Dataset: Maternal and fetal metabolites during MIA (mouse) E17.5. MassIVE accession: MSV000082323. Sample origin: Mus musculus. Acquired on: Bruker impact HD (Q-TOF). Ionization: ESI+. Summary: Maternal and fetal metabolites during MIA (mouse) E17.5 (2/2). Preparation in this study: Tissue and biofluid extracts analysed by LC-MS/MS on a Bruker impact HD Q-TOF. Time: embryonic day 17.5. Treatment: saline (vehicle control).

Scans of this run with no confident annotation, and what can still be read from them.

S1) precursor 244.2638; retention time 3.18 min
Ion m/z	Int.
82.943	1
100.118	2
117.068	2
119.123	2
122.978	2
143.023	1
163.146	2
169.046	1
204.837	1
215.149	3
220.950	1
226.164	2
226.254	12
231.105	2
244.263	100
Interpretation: Ion formula C15H34NO+; adduct and structure open.

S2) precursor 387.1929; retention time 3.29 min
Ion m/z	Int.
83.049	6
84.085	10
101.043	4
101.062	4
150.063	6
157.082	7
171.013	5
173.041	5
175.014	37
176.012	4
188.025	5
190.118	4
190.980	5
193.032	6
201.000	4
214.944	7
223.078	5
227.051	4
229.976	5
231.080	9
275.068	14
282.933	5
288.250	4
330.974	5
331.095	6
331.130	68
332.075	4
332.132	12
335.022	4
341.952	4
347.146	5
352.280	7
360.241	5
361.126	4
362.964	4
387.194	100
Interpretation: Best ion formula, uncertain: C21H27N2O5+.
Fragment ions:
83.049 = C5H7O+
275.068 = C13H11N2O5+
331.130 = C17H19N2O5+
387.194 = C21H27N2O5+ (precursor)

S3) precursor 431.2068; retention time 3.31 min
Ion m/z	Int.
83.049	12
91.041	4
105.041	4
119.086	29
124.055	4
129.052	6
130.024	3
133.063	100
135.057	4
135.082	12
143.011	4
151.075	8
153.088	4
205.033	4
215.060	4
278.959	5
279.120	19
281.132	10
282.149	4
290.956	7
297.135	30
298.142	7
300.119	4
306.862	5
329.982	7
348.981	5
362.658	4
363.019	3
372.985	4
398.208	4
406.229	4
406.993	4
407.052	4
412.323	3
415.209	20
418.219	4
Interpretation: Best ion formula, uncertain: C24H31O7+.
